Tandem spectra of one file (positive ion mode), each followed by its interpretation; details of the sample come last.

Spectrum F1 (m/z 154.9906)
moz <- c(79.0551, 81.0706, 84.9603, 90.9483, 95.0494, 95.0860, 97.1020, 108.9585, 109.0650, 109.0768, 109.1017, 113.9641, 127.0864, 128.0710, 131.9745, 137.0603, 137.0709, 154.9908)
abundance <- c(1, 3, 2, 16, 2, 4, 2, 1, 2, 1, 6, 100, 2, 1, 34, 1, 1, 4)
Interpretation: Likely iron adduct ion: FeC4H7N2O+. (p = 0.92). RT = 5.9 min

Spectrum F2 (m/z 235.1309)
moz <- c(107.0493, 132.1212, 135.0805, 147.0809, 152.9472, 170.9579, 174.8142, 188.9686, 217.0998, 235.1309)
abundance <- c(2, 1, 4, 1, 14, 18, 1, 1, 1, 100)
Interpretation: Composition C12H20NaO3+; not identified further. Another ion of the same compound would help confirm this. RT = 5.8 min

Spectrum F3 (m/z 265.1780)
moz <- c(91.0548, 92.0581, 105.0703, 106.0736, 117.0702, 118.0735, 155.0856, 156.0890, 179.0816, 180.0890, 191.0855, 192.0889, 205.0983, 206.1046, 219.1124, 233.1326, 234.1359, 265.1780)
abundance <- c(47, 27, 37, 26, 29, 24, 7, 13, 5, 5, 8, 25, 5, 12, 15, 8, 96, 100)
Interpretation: Ion formula probably C19H22N+. The selected precursor is its M+1 isotope peak. RT = 6.2 min

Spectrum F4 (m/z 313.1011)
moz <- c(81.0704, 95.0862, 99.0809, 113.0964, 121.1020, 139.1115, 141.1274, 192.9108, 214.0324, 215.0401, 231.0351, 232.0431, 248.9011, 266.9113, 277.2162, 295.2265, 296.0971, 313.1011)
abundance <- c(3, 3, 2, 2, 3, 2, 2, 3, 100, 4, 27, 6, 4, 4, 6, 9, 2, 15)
ann <- c(NA, NA, NA, NA, NA, NA, NA, NA, "C12H8NOS+ (C5H9NO lost)", NA, "C12H9NO2S+•", "C12H10NO2S+ (C5H7N lost)", NA, NA, NA, NA, NA, "precursor")
Interpretation: Ion formula probably C17H17N2O2S+. (p = 0.69). RT = 6.8 min

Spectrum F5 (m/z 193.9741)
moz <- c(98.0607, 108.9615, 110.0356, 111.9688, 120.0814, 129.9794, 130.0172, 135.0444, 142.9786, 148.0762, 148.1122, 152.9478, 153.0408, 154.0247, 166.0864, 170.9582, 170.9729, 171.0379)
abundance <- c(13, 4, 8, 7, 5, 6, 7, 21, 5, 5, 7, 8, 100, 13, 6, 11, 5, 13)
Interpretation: No confident match or formula. RT = 6.6 min

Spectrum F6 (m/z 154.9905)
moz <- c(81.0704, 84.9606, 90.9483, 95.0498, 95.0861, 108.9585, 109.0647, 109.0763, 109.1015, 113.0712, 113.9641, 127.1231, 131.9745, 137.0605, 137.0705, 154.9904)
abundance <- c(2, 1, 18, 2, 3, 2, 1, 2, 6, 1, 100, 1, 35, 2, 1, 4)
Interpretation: Likely iron adduct ion: FeC4H7N2O+. (p = 0.92). RT = 6.8 min

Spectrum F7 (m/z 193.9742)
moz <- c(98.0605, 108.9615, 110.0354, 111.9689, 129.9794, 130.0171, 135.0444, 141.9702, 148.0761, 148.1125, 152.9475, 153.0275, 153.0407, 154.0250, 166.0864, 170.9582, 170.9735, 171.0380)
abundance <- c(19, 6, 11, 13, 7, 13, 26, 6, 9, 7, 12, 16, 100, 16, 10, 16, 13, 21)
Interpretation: Not annotated. RT = 5.6 min

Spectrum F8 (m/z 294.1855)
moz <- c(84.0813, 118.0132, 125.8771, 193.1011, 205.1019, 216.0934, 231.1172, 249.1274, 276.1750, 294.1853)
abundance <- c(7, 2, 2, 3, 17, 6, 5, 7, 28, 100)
ann <- c("C5H10N+", NA, NA, "C15H13+ (C5H11NO lost)", "C16H13+ (C4H11NO lost)", "C17H12+•", "C18H15+ (C2H9NO lost)", "C18H17O+ (C2H7N lost)", "C20H22N+ (H2O lost)", "precursor")
Interpretation: Tentatively E-10-Hydroxyamitriptyline, CN(C)CCC=C1c2ccccc2CC(O)c2ccccc21 (C20H23NO, [M+H]+). Likely class: Dibenzocycloheptenes. (p = 0.56). RT = 6.0 min.
Possible structures for C20H23NO [M+H]+ (probability): E-10-Hydroxyamitriptyline, CN(C)CCC=C1c2ccccc2CC(O)c2ccccc21: 56%; CN(C)CCCC1(O)C=c2ccccc2=Cc2ccccc21: 10%; something else: 34%

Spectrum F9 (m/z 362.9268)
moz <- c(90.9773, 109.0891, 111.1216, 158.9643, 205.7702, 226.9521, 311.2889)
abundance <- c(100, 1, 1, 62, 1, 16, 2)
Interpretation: Likely salt cluster ion: C5H5O10Na6+. (p = 0.94). RT = 6.1 min

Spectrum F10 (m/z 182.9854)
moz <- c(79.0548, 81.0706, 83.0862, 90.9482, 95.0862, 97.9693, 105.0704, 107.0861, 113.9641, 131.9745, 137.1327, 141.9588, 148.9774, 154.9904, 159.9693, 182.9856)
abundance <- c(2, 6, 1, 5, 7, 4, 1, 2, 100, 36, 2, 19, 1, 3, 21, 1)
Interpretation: Likely inorganic or metal-containing ion. (p = 0.80). RT = 6.1 min

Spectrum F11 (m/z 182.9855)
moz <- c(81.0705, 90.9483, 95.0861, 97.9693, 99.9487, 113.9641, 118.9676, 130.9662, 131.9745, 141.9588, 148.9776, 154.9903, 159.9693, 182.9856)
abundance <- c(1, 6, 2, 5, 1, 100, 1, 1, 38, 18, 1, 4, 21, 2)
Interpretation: Likely inorganic or metal-containing ion. (p = 0.80). RT = 6.6 min

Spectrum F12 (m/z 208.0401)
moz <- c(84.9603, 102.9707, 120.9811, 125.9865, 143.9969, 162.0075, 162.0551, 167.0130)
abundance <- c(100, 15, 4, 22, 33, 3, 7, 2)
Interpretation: Likely calcium adduct ion: CaC7H10N3O2+. (p = 0.80). RT = 6.6 min

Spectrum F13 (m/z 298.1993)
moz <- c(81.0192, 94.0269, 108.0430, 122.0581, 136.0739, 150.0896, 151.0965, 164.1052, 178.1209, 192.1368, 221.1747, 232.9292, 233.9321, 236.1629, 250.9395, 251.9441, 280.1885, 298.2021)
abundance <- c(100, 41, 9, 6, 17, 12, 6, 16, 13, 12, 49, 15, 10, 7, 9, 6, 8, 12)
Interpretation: Formula candidates: C14H29NNaO4+, score 0.23. RT = 6.8 min

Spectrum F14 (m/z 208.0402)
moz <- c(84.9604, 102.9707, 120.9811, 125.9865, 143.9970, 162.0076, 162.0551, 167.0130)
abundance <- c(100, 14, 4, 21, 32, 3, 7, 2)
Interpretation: Likely calcium adduct ion: CaC7H10N3O2+. (p = 0.80). RT = 7.1 min

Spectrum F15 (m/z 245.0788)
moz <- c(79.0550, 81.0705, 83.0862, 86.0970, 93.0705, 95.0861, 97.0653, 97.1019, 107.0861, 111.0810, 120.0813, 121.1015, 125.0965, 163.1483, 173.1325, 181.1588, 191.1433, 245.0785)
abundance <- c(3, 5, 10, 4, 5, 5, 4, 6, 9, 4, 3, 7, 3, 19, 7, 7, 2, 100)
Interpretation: Fragments with one fitting formula: 125.0965 C8H13O+, 121.1015 C9H13+, 111.0810 C7H11O+, 107.0861 C8H11+, 97.0653 C6H9O+, 95.0861 C7H11+, 93.0705 C7H9+, 86.0970 C5H12N+, 83.0862 C6H11+, 81.0705 C6H9+, 79.0550 C6H7+. Commonly read as 86.0970 (leucine or isoleucine immonium), though other structures fit. RT = 7.3 min

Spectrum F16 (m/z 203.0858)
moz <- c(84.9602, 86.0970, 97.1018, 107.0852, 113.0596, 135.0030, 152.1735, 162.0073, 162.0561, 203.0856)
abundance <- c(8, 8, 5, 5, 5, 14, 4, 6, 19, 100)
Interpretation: Fragments with one fitting formula: 97.1018 C7H13+, 86.0970 C5H12N+. Commonly read as 86.0970 (leucine or isoleucine immonium), though other structures fit. RT = 6.3 min

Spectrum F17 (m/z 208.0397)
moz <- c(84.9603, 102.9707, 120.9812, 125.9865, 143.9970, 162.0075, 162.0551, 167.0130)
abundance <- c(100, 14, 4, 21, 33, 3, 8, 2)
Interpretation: Likely calcium adduct ion: CaC7H10N3O2+. (p = 0.80). RT = 6.1 min

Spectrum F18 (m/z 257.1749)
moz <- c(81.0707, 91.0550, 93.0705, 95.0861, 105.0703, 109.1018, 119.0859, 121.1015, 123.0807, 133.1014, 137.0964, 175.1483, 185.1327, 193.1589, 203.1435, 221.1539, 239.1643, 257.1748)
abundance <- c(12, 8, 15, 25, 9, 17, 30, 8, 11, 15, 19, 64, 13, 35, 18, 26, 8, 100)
ann <- c("C6H9+ (C8H16O4 lost)", "C7H7+ (C7H18O4 lost)", "C7H9+ (C7H16O4 lost)", "C7H11+ (C7H14O4 lost)", "C8H9+ (C6H16O4 lost)", "C8H13+ (C6H12O4 lost)", "C9H11+ (C5H14O4 lost)", "C9H13+ (C5H12O4 lost)", "C8H11O+ (C6H14O3 lost)", "C10H13+ (C4H12O4 lost)", "C9H13O+ (C5H12O3 lost)", "C13H19+ (CH6O4 lost)", "C14H17+ (H8O4 lost)", "C13H21O+ (CH2O2 + H2O lost)", "C14H19O+ (3 H2O lost)", "C14H21O2+ (2 H2O lost)", "C14H23O3+ (H2O lost)", "precursor")
Interpretation: Tentatively the lipid FA 14:2;O2 (C14H24O4, [M+H]+). (p = 0.66). RT = 7.2 min

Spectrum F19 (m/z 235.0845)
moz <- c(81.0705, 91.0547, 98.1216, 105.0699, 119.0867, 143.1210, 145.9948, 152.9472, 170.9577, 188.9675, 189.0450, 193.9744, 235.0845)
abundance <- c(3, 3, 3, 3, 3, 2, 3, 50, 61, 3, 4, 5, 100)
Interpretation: Likely inorganic or metal-containing ion. (p = 0.80). RT = 6.7 min

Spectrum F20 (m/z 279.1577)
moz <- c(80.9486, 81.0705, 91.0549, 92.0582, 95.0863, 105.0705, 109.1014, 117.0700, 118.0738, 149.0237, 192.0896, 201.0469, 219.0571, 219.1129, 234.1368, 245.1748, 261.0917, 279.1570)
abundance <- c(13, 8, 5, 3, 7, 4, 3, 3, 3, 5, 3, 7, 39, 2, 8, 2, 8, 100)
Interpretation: Composition C14H24NaO4+; not identified further. Another ion of the same compound would help confirm this. RT = 7.2 min

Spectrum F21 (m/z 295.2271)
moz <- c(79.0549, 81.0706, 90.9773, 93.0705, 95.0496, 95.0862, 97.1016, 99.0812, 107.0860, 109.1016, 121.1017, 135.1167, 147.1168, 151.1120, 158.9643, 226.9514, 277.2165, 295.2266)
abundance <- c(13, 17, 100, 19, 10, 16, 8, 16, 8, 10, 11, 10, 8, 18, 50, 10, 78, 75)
ann <- c("C6H7+", "C6H9+", NA, "C7H9+", "C6H7O+", "C7H11+", "C7H13+ (C11H18O3 lost)", "C6H11O+ (C12H20O2 lost)", "C8H11+ (C10H20O3 lost)", "C8H13+ (C10H18O3 lost)", "C9H13+ (C9H18O3 lost)", "C10H15+ (C8H16O3 lost)", "C11H15+ (C7H16O3 lost)", "C10H15O+ (C8H16O2 lost)", NA, NA, "C18H29O2+ (H2O lost)", "precursor")
Interpretation: C18H31O3+; most likely C18H30O3 as [M+H]+. No structure assigned. (p = 0.81). RT = 6.8 min

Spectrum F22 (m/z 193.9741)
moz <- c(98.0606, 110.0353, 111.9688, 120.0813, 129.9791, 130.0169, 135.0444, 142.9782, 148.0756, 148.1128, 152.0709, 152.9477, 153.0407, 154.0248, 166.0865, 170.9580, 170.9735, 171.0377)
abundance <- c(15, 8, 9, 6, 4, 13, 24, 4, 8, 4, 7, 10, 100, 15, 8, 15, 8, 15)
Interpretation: No annotation. RT = 6.0 min

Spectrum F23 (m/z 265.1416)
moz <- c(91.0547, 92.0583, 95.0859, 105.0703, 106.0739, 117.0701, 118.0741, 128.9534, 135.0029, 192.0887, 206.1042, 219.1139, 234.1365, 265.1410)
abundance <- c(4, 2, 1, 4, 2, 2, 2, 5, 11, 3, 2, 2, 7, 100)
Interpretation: Fragments with one fitting formula: 95.0859 C7H11+. RT = 6.5 min

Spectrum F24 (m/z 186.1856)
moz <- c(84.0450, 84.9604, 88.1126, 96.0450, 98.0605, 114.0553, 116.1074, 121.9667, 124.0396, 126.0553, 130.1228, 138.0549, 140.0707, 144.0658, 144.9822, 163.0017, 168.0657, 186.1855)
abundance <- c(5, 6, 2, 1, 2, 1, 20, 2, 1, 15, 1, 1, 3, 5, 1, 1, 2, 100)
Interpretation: Ion formula probably C11H24NO+. RT = 7.2 min

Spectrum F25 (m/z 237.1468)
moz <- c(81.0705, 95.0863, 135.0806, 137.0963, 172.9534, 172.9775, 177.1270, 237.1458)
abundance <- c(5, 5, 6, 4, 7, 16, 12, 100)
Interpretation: Composition C12H22NaO3+; not identified further. Another ion of the same compound would help confirm this. RT = 6.8 min

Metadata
Source: Mus musculus
Acquired on: Q Exactive
Study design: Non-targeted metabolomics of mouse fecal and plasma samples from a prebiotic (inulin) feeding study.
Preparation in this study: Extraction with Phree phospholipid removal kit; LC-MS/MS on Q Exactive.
Sample: extract: Phree phospholipid removal kit; treatment: inulin prebiotic; material: plasma
Title: Plasma and Fecal Samples
